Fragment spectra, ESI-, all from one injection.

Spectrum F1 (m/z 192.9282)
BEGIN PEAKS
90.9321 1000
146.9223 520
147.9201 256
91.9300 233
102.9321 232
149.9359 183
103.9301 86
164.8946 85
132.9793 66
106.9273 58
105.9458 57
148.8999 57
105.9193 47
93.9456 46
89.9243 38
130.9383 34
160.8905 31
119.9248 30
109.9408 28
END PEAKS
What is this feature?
Likely inorganic or metal-containing ion. (p = 0.80). Retention time: 17.9 min. Collision energy 21.5.

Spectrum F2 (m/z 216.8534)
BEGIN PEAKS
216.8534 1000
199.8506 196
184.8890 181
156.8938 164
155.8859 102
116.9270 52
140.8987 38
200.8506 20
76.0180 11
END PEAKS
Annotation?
Likely inorganic or metal-containing ion. (p = 0.80). Retention time: 17.9 min. Collision energy 21.5.

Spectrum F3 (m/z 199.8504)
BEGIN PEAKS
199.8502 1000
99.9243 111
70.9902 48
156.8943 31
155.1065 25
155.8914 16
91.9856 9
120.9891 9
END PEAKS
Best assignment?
Likely inorganic or metal-containing ion. (p = 0.80). Retention time: 17.9 min. Collision energy 21.5.

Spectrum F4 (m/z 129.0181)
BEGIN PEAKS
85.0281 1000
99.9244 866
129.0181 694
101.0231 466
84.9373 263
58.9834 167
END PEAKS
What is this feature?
Likely inorganic or metal-containing ion. This scan alone may not settle the call. (p = 0.78) The spectrum may be mixed. Retention time: 17.9 min. Collision energy 21.5.

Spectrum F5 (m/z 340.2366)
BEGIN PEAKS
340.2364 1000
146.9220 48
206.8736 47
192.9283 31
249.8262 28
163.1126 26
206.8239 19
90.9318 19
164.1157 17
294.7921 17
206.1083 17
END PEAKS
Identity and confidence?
Ion formula C23H31O2-; adduct and structure open. What was isolated is the M+1 isotope of that ion. Retention time: 17.9 min. Collision energy 21.5.

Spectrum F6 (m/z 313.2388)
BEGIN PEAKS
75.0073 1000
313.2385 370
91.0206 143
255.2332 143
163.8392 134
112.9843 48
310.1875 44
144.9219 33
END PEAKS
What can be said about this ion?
Likely formula C18H34O4 ([M-H]-, ion C18H33O4-). Retention time: 17.9 min. Collision energy 21.5.

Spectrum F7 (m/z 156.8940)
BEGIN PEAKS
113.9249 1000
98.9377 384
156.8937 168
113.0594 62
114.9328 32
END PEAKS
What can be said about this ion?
Likely inorganic or metal-containing ion. (p = 0.80) The spectrum may be mixed. Retention time: 17.9 min. Collision energy 21.5.

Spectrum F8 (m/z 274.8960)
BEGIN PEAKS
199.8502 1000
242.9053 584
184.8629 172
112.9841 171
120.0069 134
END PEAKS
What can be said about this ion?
Likely inorganic or metal-containing ion. (p = 0.80). Retention time: 17.9 min. Collision energy 21.5.

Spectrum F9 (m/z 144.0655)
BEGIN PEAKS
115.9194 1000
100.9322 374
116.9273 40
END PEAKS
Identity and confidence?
Likely inorganic or metal-containing ion. (p = 0.80). Retention time: 17.9 min. Collision energy 21.5.

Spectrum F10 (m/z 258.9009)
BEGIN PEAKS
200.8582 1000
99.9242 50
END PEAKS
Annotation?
Likely inorganic or metal-containing ion. This scan alone may not settle the call. (p = 0.78). Retention time: 17.9 min. Collision energy 21.5.

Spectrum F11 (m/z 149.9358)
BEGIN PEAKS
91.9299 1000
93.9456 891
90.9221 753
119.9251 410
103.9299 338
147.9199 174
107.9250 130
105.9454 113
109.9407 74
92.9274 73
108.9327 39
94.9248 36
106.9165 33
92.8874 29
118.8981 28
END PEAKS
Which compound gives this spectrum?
Likely inorganic or metal-containing ion. (p = 0.80). Retention time: 17.9 min. Collision energy 21.5.

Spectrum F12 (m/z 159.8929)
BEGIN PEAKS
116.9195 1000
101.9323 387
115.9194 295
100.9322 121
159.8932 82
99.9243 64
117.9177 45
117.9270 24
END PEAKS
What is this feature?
Likely inorganic or metal-containing ion. (p = 0.80) The spectrum may be mixed. Retention time: 18.0 min. Collision energy 21.5.

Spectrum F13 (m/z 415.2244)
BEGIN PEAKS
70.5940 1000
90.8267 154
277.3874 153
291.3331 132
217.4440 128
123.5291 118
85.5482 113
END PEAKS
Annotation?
Tentative composition C23H31N2O5-. Another ion of the same compound would help confirm this. Much of the strong signal is not assigned to this ion. Retention time: 18.0 min. Collision energy 21.5.

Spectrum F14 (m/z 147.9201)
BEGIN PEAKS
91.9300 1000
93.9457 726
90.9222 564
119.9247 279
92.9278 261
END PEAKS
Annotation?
Likely inorganic or metal-containing ion. (p = 0.80). Retention time: 18.0 min. Collision energy 21.5.

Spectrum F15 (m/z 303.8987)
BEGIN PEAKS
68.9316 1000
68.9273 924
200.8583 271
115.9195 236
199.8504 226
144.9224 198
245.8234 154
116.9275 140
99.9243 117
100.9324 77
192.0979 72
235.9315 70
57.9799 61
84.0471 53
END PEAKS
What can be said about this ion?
Likely inorganic or metal-containing ion. (p = 0.80). Retention time: 18.0 min. Collision energy 21.5.

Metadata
Organism: Solanum lycopersicum
Instrument: Thermo Q Exactive Plus Orbitrap
Run details: strain: Moneymaker; treatment: hypoxia (48 h waterlogging); material: roots; extract: isopropanol/chloroform/methanol lipid extraction; method: C30 reversed phase, negative mode
Dataset: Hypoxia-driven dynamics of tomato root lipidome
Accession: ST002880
